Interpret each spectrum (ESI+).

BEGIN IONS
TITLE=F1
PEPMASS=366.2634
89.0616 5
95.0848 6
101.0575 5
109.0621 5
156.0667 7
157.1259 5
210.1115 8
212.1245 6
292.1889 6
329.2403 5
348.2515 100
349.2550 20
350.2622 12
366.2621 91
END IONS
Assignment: Tentative composition C21H36NO4+. Estimated probability 0.79. Retention 5.2 min.
Fragment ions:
- 366.2621 C21H36NO4+ precursor
- 348.2515 C21H34NO3+ (loss of H2O)
- 292.1889 C17H26NO3+ (loss of C4H10O)
- 210.1115 C11H16NO3+
- 95.0848 C7H11+

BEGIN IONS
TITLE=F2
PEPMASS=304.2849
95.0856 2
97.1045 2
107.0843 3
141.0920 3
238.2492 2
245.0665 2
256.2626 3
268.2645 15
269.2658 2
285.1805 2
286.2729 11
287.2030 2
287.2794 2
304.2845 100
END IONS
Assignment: Tentative composition C17H38NO3+. Estimated probability 0.86. Retention 5.3 min.
Fragment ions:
- 304.2845 C17H38NO3+ precursor
- 286.2729 C17H36NO2+ (loss of H2O)
- 268.2645 C17H34NO+ (loss of 2 H2O)
- 256.2626 C16H34NO+ (loss of CH4O2)
- 107.0843 C8H11+
- 95.0856 C7H11+

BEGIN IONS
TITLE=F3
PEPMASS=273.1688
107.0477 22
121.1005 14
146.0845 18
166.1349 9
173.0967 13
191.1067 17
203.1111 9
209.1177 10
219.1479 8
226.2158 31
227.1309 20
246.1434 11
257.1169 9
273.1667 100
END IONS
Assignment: Small ions: 121.1005 C9H13+. Retention 4.4 min.

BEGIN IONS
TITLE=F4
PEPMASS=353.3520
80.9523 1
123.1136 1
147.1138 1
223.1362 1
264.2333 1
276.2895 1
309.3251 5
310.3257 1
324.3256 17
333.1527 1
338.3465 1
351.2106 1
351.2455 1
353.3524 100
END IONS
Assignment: Formula candidates: C22H45N2O+, score 0.34. Retention 6.6 min.

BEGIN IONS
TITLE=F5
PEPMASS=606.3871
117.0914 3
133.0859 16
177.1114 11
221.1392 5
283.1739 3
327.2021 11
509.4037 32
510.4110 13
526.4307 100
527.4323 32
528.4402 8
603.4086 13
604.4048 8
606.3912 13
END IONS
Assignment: Tentative composition C27H60NO11S+. Retention 6.2 min.

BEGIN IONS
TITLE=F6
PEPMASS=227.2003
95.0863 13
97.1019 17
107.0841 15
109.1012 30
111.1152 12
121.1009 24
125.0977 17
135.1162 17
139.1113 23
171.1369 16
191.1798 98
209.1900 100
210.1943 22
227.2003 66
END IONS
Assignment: Tentatively delta-Tetradecalactone, CCCCCCCCCC1CCCC(=O)O1 or a related isomer (C14H26O2, [M+H]+). Estimated probability 0.51. Retention 6.8 min.
Fragment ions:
- 227.2003 C14H27O2+ precursor
- 209.1900 C14H25O+ (loss of H2O)
- 191.1798 C14H23+ (loss of 2 H2O)
- 171.1369 C10H19O2+ (loss of C4H8)
- 139.1113 C9H15O+ (loss of C5H12O)
- 121.1009 C9H13+
- 109.1012 C8H13+
- 107.0841 C8H11+
- 97.1019 C7H13+
- 95.0863 C7H11+
Candidates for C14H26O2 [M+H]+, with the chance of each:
- 0.36 delta-Tetradecalactone, CCCCCCCCCC1CCCC(=O)O1
- 0.07 gamma-Tetradecalactone, CCCCCCCCCCC1CCC(=O)O1
- 0.04 8-heptyloxocan-2-one, CCCCCCCC1CCCCCC(=O)O1
- 0.53 none of these

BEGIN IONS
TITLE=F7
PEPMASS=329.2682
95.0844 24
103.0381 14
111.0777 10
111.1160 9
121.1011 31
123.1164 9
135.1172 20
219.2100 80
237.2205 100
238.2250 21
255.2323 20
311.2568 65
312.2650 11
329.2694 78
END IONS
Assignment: Likely the lipid MG 16:1 (C19H36O4, [M+H]+). Estimated probability 0.77. Retention 6.9 min.
Fragment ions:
- 329.2694 C19H37O4+ precursor
- 311.2568 C19H35O3+ (loss of H2O)
- 255.2323 C16H31O2+ (loss of C3H6O2)
- 237.2205 C16H29O+ (loss of C3H8O3)
- 219.2100 C16H27+
- 135.1172 C10H15+
- 123.1164 C9H15+
- 121.1011 C9H13+
- 111.1160 C8H15+
- 103.0381 C4H7O3+
- 95.0844 C7H11+

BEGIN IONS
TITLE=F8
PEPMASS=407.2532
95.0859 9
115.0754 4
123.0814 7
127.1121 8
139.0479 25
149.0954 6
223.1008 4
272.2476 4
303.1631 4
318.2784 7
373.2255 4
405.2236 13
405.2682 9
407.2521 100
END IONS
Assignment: Small ions: 127.1121 C8H15O+, 123.0814 C8H11O+, 95.0859 C7H11+. Retention 4.9 min.

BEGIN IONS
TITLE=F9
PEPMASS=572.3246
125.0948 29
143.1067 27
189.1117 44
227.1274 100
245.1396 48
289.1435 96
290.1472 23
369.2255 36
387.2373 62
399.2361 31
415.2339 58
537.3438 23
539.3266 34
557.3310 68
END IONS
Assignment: Not annotated. Retention 5.4 min.

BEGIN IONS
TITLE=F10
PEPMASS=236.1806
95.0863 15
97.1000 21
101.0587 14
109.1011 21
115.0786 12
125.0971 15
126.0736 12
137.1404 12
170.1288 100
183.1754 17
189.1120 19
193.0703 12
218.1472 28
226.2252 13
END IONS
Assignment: Not annotated. Retention 4.5 min.

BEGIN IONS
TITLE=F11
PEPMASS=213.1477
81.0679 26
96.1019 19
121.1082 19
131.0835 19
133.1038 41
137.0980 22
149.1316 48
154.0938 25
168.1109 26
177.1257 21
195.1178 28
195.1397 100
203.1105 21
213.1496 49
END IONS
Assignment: Tentative composition C12H21O3+. Retention 4.4 min.

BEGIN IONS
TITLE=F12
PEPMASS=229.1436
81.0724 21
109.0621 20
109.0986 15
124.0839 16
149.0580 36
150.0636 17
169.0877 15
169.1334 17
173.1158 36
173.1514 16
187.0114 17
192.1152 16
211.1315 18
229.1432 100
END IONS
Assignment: Tentative composition C12H21O4+. Much of the strong signal is not assigned to this ion. Retention 4.5 min.

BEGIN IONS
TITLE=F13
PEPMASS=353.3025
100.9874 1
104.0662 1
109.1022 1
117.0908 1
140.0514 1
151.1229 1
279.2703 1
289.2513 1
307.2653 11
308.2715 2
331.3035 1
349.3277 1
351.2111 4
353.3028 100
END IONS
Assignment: Small ions: 151.1229 C9H15N2+. Retention 8.3 min.

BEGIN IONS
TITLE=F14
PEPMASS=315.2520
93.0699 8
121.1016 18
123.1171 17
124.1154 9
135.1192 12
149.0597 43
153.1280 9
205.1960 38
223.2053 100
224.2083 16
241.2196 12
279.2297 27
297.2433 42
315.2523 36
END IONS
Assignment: Tentatively the lipid MG 15:1 (C18H34O4, [M+H]+). Estimated probability 0.55. Retention 6.7 min.
Fragment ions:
- 315.2523 C18H35O4+ precursor
- 297.2433 C18H33O3+ (loss of H2O)
- 279.2297 C18H31O2+ (loss of 2 H2O)
- 223.2053 C15H27O+ (loss of C3H8O3)
- 205.1960 C15H25+
- 153.1280 C10H17O+
- 123.1171 C9H15+
- 121.1016 C9H13+
- 93.0699 C7H9+

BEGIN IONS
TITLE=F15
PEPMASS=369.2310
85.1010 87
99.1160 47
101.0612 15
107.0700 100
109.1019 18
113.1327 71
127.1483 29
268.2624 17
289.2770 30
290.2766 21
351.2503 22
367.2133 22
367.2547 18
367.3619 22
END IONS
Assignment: Small ions: 127.1483 C9H19+, 113.1327 C8H17+, 109.1019 C8H13+, 107.0700 C4H11O3+, 99.1160 C7H15+, 85.1010 C6H13+. Retention 5.9 min.

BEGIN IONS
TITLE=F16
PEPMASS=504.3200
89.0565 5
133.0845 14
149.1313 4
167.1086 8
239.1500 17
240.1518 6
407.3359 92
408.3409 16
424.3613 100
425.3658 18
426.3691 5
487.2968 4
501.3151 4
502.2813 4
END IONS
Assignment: Tentative composition C22H50NO9S+. Retention 5.9 min.

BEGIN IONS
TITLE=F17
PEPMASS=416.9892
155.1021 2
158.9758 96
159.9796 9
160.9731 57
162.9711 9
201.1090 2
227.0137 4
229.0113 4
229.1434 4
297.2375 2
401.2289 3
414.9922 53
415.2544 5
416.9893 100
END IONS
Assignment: Reads as inorganic or metal-containing ion. Estimated probability 0.80. Retention 5.3 min.

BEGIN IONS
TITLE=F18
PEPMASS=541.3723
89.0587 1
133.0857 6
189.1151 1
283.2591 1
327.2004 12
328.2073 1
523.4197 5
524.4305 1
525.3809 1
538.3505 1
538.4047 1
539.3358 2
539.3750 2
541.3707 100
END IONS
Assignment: Tentative composition C30H53O8+. Estimated probability 0.83. Retention 7.4 min.
Fragment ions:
- 541.3707 C30H53O8+ precursor
- 327.2004 C14H31O8+

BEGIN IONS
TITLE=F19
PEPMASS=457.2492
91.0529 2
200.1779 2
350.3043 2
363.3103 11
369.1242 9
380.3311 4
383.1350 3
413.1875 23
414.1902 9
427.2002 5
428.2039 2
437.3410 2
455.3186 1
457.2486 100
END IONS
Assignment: C29H33N2O3+; most likely C29H32N2O3 as [M+H]+. No structure assigned. Class: Benzopyrans. Estimated probability 0.89. Retention 5.8 min.
Fragment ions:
- 457.2486 C29H33N2O3+ precursor
- 427.2002 C27H27N2O3+ (loss of C2H6)
- 413.1875 C26H25N2O3+ (loss of C3H8)
- 91.0529 C7H7+
Candidates, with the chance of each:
- 0.21 CCN(CC)c1ccc2c(c1)Oc1cc(C)c(N(CC)CC)cc1C21OC(=O)c2ccccc21 as [M+H]+
- 0.14 CCN(CC)c1ccc2c(-c3ccccc3C(=O)OC)c3ccc(=[N+](CC)CC)cc-3oc2c1 as [M]+
- 0.65 none of these

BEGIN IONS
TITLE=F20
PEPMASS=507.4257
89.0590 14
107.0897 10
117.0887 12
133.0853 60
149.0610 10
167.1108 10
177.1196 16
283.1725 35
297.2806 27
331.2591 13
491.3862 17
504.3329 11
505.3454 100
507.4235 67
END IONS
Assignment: Tentative composition C28H59O7+. Retention 8.2 min.

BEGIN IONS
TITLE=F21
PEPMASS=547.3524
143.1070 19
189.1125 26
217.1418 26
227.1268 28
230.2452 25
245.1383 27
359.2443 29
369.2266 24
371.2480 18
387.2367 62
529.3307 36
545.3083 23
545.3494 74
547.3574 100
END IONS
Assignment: Small ions: 143.1070 C8H15O2+. Retention 5.3 min.

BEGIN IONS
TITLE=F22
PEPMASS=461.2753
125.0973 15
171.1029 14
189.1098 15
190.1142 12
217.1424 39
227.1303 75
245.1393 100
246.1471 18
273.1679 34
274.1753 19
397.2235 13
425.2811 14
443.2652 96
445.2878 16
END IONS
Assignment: Tentative composition C24H37N4O5+. Estimated probability 0.57. Retention 5.4 min.
Fragment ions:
- 443.2652 C24H35N4O4+ (loss of H2O)
- 397.2235 C22H29N4O3+ (loss of C2H8O2)
- 274.1753 C12H24N3O4+
- 273.1679 C14H25O5+
- 246.1471 C15H20NO2+
- 217.1424 C11H21O4+
- 171.1029 C12H13N+•

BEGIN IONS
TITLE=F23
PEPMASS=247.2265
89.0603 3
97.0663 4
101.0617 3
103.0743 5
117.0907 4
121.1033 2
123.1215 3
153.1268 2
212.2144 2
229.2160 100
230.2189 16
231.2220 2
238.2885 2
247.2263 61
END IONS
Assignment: Tentative composition C14H31O3+. Estimated probability 0.76. Retention 7.2 min.
Fragment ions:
- 247.2263 C14H31O3+ precursor
- 229.2160 C14H29O2+ (loss of H2O)
- 117.0907 C6H13O2+
- 103.0743 C5H11O2+

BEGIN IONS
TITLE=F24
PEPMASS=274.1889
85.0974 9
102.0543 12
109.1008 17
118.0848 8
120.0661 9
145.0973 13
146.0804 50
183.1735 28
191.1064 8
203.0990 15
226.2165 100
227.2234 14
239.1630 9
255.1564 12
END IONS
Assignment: Small ions: 109.1008 C8H13+. Retention 4.4 min.

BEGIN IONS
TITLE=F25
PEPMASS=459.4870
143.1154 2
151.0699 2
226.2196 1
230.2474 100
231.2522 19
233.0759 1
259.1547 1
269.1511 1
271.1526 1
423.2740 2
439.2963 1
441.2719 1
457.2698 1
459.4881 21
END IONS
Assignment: Tentative composition C28H63N2O2+. This scan alone may not settle the call. Estimated probability 0.67. Retention 5.3 min.
Fragment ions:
- 459.4881 C28H63N2O2+ precursor
- 230.2474 C14H32NO+

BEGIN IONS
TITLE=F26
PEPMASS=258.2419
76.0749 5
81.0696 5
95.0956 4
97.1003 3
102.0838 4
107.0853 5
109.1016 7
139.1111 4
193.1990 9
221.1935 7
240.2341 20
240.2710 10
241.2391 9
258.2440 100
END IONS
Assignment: C15H32NO2+; most likely C15H31NO2 as [M+H]+. No structure assigned. Retention 5.8 min.

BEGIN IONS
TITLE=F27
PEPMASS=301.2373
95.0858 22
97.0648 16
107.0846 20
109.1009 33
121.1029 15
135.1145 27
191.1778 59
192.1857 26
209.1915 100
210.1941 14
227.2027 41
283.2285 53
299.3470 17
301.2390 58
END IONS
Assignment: Small ions: 109.1009 C8H13+, 95.0858 C7H11+. Retention 6.3 min.

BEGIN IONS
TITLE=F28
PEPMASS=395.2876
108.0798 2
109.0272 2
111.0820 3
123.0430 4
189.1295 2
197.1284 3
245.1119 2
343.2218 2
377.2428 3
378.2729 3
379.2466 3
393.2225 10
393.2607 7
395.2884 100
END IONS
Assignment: Tentative composition C20H40N2NaO4+. Another ion of the same compound would help confirm this. Retention 5.3 min.

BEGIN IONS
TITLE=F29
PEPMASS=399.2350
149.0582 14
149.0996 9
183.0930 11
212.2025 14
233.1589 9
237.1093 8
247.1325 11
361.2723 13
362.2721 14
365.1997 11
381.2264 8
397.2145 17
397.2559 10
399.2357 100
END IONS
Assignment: The ion is C19H36NaO7+. Another ion of the same compound would help confirm this. Retention 4.1 min.

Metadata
Species named by the depositors: Homo sapiens
Acquired on: maXis
Preparation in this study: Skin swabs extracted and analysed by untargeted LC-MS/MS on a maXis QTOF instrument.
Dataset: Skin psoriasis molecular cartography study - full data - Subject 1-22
